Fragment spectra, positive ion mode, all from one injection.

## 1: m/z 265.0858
265.0856 25 <precursor>
248.0590 55 <C9H14NO5S+ (loss of NH3)>
230.0484 100 <C9H12NO4S+ (loss of H2O + NH3)>
162.0585 31 <C6H12NO2S+>
144.0479 37 <C6H10NOS+>
144.0116 85 <C5H6NO2S+>
130.0500 52 <C5H8NO3+>
120.0809 84 <C8H10N+>
119.0163 91 <C4H7O2S+>
116.0165 33 <C4H6NOS+>
106.0488 77
72.0812 27 <C4H10N+>
69.0339 86 <C4H5O+>
56.0500 33 <C3H6N+>
ID: Tentatively CC(CSCC(N)C(=O)NCC(=O)O)C(=O)O or a related isomer (C9H16N2O5S, [M+H]+). Class: Carboxylic acids and derivatives. RT 104 s.
Possible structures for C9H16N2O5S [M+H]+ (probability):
  CC(CSCC(N)C(=O)NCC(=O)O)C(=O)O: 0.60
  none of these: 0.40

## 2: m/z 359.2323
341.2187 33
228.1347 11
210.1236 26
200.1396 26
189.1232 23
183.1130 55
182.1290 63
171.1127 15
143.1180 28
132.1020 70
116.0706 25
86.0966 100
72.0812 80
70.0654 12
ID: Tentative formulas, best first: C21H31N2O3+, score 0.63. The first would be C21H30N2O3 as [M+H]+. If C21H31N2O3+: peaks explained: 189.1232 C8H17N2O3+, 183.1130 C9H15N2O2+, 171.1127 C8H15N2O2+, 143.1180 C7H15N2O+, 132.1020 C6H14NO2+, 116.0706 C5H10NO2+, 86.0966 C5H12N+, 72.0812 C4H10N+, 70.0654 C4H8N+. RT 104 s.

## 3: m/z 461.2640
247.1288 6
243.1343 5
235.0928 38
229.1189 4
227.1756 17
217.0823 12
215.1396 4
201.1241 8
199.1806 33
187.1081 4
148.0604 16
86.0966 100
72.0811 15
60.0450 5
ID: Small ions: 86.0966 C5H12N+, 72.0811 C4H10N+. Tentative formulas, best first: C25H37N2O6+, score 0.35. RT 105 s.

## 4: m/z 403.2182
270.1825 3
270.1463 13 <C14H22O5+•>
233.1139 6 <C9H17N2O5+>
229.1193 4 <C10H17N2O4+>
201.1238 5 <C9H17N2O3+>
175.1081 6 <C7H15N2O3+>
171.1126 7 <C8H15N2O2+>
157.0981 4
143.1179 9 <C7H15N2O+>
129.1020 6 <C6H13N2O+>
116.0707 21 <C5H10NO2+>
86.0966 100 <C5H12N+>
72.0812 48 <C4H10N+>
70.0657 4
ID: C17H31N4O7+; most likely C17H30N4O7 as [M+H]+. No structure assigned. RT 105 s.

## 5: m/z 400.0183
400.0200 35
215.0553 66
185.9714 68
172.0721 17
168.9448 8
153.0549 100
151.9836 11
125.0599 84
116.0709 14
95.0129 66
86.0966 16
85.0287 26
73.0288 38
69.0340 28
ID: Small ions: 172.0721 C6H10N3O3+, 153.0549 C8H9O3+, 125.0599 C7H9O2+, 116.0709 C5H10NO2+, 95.0129 C5H3O2+, 86.0966 C5H12N+, 85.0287 C4H5O2+, 73.0288 C3H5O2+, 69.0340 C4H5O+. RT 106 s.

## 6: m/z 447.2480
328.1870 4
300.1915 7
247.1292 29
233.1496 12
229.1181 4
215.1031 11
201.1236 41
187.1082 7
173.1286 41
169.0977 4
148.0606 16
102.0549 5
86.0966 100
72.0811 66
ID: Small ions: 173.1286 C8H17N2O2+, 148.0606 C5H10NO4+, 86.0966 C5H12N+, 72.0811 C4H10N+. Tentative formulas, best first: C24H35N2O6+, score 0.20. RT 108 s.

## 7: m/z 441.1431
441.1443 100 <precursor>
318.0648 11 <C12H16NO7S+>
279.0916 15 <C12H15N4O2S+>
254.1020 20 <C12H16NO5+>
204.0440 93
156.0115 12 <C6H6NO2S+>
124.0871 58 <C6H10N3+>
124.0397 9 <C6H6NO2+>
122.0600 9 <C7H8NO+>
118.0653 8 <C8H8N+>
108.0445 49 <C6H6NO+>
94.0652 35 <C6H8N+>
92.0495 12 <C6H6N+>
85.0286 13 <C4H5O2+>
ID: [M+H]+ of C18H24N4O7S, probably Cc1cc(C)nc(NS(=O)(=O)c2ccc(NC3OC(CO)C(O)C(O)C3O)cc2)n1. Class: Benzene and substituted derivatives. RT 112 s.
Possible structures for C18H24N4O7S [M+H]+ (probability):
  Cc1cc(C)nc(NS(=O)(=O)c2ccc(NC3OC(CO)C(O)C(O)C3O)cc2)n1: 0.72
  none of these: 0.28

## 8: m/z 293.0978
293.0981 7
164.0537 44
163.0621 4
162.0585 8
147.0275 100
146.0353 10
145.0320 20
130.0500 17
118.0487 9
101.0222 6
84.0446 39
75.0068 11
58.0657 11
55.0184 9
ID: Small ions: 130.0500 C5H8NO3+, 84.0446 C4H6NO+, 58.0657 C3H8N+, 55.0184 C3H3O+. RT 112 s.

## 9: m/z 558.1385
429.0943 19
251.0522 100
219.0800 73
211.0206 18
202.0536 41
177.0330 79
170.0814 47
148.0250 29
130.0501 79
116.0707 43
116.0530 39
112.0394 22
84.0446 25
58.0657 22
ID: Small ions: 170.0814 C8H12NO3+, 130.0501 C5H8NO3+, 116.0707 C5H10NO2+, 112.0394 C5H6NO2+, 84.0446 C4H6NO+, 58.0657 C3H8N+. RT 112 s.

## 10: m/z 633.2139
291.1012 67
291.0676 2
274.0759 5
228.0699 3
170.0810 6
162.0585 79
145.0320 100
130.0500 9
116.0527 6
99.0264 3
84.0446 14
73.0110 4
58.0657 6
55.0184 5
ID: Small ions: 130.0500 C5H8NO3+, 84.0446 C4H6NO+, 58.0657 C3H8N+. RT 113 s.

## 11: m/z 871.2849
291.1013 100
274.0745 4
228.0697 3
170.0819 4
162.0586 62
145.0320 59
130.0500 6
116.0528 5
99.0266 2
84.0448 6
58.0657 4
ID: Small ions: 130.0500 C5H8NO3+, 84.0448 C4H6NO+. RT 116 s.

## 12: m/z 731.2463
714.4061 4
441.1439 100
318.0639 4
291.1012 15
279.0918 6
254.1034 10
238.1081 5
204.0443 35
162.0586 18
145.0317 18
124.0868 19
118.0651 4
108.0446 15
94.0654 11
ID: Small ions: 124.0868 C6H10N3+, 108.0446 C6H6NO+, 94.0654 C6H8N+. Tentative formulas, best first: C31H39N8O11S+, score 0.09. RT 116 s.

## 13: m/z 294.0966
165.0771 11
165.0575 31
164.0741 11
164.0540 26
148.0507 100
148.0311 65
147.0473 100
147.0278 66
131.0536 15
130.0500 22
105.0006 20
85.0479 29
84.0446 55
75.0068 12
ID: Small ions: 130.0500 C5H8NO3+, 84.0446 C4H6NO+. RT 118 s.

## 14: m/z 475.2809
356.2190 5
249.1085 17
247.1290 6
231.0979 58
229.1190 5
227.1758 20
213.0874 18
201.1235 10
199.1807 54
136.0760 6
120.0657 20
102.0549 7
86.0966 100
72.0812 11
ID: Tentative formulas, best first: C26H39N2O6+, score 0.87. The first would be C26H38N2O6 as [M+H]+. If C26H39N2O6+: fragments: 249.1085 C9H17N2O6+, 247.1290 C10H19N2O5+, 231.0979 C9H15N2O5+, 229.1190 C10H17N2O4+, 227.1758 C12H23N2O2+, 213.0874 C9H13N2O4+, 201.1235 C9H17N2O3+, 199.1807 C11H23N2O+, 136.0760 C8H10NO+, 120.0657 C4H10NO3+, 102.0549 C4H8NO2+, 86.0966 C5H12N+, 72.0812 C4H10N+. RT 120 s.

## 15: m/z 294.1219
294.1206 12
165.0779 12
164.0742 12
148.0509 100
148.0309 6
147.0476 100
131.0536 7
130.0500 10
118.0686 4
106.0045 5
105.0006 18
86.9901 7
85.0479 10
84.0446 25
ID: Small ions: 130.0500 C5H8NO3+, 84.0446 C4H6NO+. RT 121 s.

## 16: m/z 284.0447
194.0305 86 <C6H12NO2S2+ (loss of C3H6OS)>
152.0568 8 <C5H14NS2+>
148.0248 5 <C5H10NS2+>
136.9729 3
130.9985 10 <C5H7S2+>
128.0706 3
120.0114 14 <C3H6NO2S+>
107.9937 3
104.9828 100 <C3H5S2+>
84.0810 4 <C5H10N+>
74.0063 3
73.0287 5 <C3H5O2+>
61.0111 5 <C2H5S+>
58.0657 21 <C3H8N+>
ID: Ion formula probably C9H18NO3S3+. Class: Carboxylic acids and derivatives. RT 122 s.
Possible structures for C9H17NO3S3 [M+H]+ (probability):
  C=CC[S+]([O-])C(CC)SSCC(N)C(=O)O (in silico): 0.11
  C=CCS(=O)CCCSSCC(N)C(=O)O (in silico): 0.04
  none of these: 0.85

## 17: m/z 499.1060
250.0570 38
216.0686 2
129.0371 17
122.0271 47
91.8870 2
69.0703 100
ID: Small ions: 69.0703 C5H9+. Tentative formulas, best first: C17H27N2O11S2+, score 0.17. RT 125 s.

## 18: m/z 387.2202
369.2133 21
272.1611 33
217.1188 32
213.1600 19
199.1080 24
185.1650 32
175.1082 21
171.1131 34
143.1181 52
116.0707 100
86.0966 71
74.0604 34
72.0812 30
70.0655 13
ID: Small ions: 171.1131 C8H15N2O2+, 143.1181 C7H15N2O+, 116.0707 C5H10NO2+, 86.0966 C5H12N+, 74.0604 C3H8NO+, 72.0812 C4H10N+, 70.0655 C4H8N+. RT 125 s.

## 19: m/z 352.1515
352.1491 2 <precursor>
237.1237 4 <C12H17N2O3+>
223.1083 11 <C11H15N2O3+>
187.0715 20 <C7H11N2O4+>
166.0866 41 <C9H12NO2+>
159.0768 55 <C6H11N2O3+>
141.0659 13 <C6H9N2O2+>
130.0503 4
124.0395 2
120.0810 100 <C8H10N+>
99.0554 4
88.0395 4
86.0968 3
84.0447 3
ID: Tentatively Ala-Asp-Phe, CC(N)C(=O)NC(CC(=O)O)C(=O)NC(Cc1ccccc1)C(=O)O or a related isomer (C16H21N3O6, [M+H]+). RT 125 s.
Possible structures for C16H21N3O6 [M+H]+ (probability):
  Ala-Asp-Phe, CC(N)C(=O)NC(CC(=O)O)C(=O)NC(Cc1ccccc1)C(=O)O: 0.63
  none of these: 0.37

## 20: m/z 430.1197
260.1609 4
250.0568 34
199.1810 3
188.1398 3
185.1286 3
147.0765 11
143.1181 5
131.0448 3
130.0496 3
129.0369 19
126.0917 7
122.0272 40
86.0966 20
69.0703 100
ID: Mass differences fit C6H12O6 to 250.0568. Small ions: 147.0765 C5H11N2O3+, 126.0917 C7H12NO+, 86.0966 C5H12N+, 69.0703 C5H9+. Tentative formulas, best first: C17H25N3O6PS+, score 0.17. RT 126 s.

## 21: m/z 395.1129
395.1105 12 <precursor>
359.0909 8 <C14H19N2O7S+ (loss of 2 H2O)>
292.0850 15 <C11H18NO6S+>
274.0762 8
248.0590 68 <C9H14NO5S+>
238.0542 7 <C11H12NO3S+>
230.0484 100 <C9H12NO4S+>
144.0116 94 <C5H6NO2S+>
130.0500 60 <C5H8NO3+>
119.0165 11 <C4H7O2S+>
116.0166 38 <C4H6NOS+>
112.0395 19 <C5H6NO2+>
84.0444 10 <C4H6NO+>
69.0339 81 <C4H5O+>
ID: Ion formula probably C14H23N2O9S+. RT 127 s.

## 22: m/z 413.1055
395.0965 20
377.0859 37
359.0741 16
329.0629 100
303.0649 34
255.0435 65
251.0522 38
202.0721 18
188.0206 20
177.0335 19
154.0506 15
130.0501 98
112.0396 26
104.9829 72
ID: Mass differences fit 3 H2O to 359.0741, C6H10O5 to 251.0522. Small ions: 154.0506 C7H8NO3+, 130.0501 C5H8NO3+, 112.0396 C5H6NO2+. RT 128 s.

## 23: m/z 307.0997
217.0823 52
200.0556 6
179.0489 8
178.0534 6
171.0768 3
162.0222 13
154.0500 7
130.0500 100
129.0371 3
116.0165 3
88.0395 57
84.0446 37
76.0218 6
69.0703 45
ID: Small ions: 154.0500 C7H8NO3+, 130.0500 C5H8NO3+, 88.0395 C3H6NO2+, 84.0446 C4H6NO+, 69.0703 C5H9+. RT 129 s.

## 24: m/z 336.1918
261.1611 16
233.1652 90 <C14H21N2O+>
189.1236 9 <C8H17N2O3+>
120.0809 100 <C8H10N+>
86.0966 81 <C5H12N+>
69.0701 3
ID: Tentatively Phe-Leu-Gly, CC(C)CC(NC(=O)C(N)Cc1ccccc1)C(=O)NCC(=O)O or a related isomer (C17H25N3O4, [M+H]+). RT 130 s.
Possible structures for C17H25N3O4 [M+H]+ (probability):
  Phe-Leu-Gly, CC(C)CC(NC(=O)C(N)Cc1ccccc1)C(=O)NCC(=O)O: 0.13
  Phe-Ile-Gly, CCC(C)C(NC(=O)C(N)Cc1ccccc1)C(=O)NCC(=O)O: 0.08
  none of these: 0.79

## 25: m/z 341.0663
251.0522 100 <C8H15N2O3S2+ (loss of C3H6OS)>
188.0199 8 <C7H10NOS2+>
177.0330 73 <C5H9N2O3S+>
148.0250 27 <C5H10NS2+>
131.0453 9 <C4H7N2O3+>
130.0500 48 <C5H8NO3+>
116.0707 40 <C5H10NO2+>
112.0394 9 <C5H6NO2+>
109.0286 8 <C6H5O2+>
104.9828 16 <C3H5S2+>
98.9843 16
84.0810 9 <C5H10N+>
74.0063 8 <C2H4NS+>
58.0657 26 <C3H8N+>
ID: Ion formula probably C11H21N2O4S3+. RT 133 s.

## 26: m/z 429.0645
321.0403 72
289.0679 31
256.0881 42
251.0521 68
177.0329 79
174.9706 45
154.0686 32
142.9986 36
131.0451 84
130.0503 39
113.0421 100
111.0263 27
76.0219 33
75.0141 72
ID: Small ions: 130.0503 C5H8NO3+. RT 137 s.

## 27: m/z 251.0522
251.0526 37 <precursor>
177.0331 100 <C5H9N2O3S+ (loss of C3H6S)>
149.0028 14
148.0250 33 <C5H10NS2+>
131.0456 22 <C4H7N2O3+>
130.0501 61 <C5H8NO3+>
122.0272 15 <C3H8NO2S+>
116.0709 40 <C5H10NO2+>
104.9830 22 <C3H5S2+>
84.0810 18 <C5H10N+>
74.0063 15 <C2H4NS+>
70.0737 29
69.0703 40 <C5H9+>
58.0657 37 <C3H8N+>
ID: C8H15N2O3S2+; most likely C8H14N2O3S2 as [M+H]+. No structure assigned. Class: Carboxylic acids and derivatives. RT 142 s.
Possible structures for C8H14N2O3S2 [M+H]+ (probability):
  C=CCSSCC(N)C(=O)NCC(=O)O (in silico): 0.22
  none of these: 0.78

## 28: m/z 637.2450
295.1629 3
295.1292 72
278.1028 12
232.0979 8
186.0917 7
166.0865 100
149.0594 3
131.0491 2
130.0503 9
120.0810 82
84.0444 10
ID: Small ions: 130.0503 C5H8NO3+, 120.0810 C8H10N+, 84.0444 C4H6NO+. RT 145 s.

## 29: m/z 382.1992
201.1233 17 <C9H17N2O3+>
182.0820 10 <C9H12NO3+>
173.1287 100 <C8H17N2O2+>
165.0549 6 <C9H9O3+>
136.0758 7 <C8H10NO+>
128.1070 6 <C7H14NO+>
87.0554 6 <C3H7N2O+>
86.0966 17 <C5H12N+>
60.0449 3
ID: C18H28N3O6+; most likely C18H27N3O6 as [M+H]+. No structure assigned. RT 146 s.
Possible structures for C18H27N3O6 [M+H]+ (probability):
  Ser-Leu-Tyr, CC(C)CC(NC(=O)C(N)CO)C(=O)NC(Cc1ccc(O)cc1)C(=O)O: 0.06
  Ser-Ile-Tyr, CCC(C)C(NC(=O)C(N)CO)C(=O)NC(Cc1ccc(O)cc1)C(=O)O: 0.04
  none of these: 0.90

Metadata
Acquired on: Q Exactive
Material: Onions
Extract: methanol-water 1:1
Method: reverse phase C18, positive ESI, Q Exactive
Title: Burger ingredients common human diet
Keywords: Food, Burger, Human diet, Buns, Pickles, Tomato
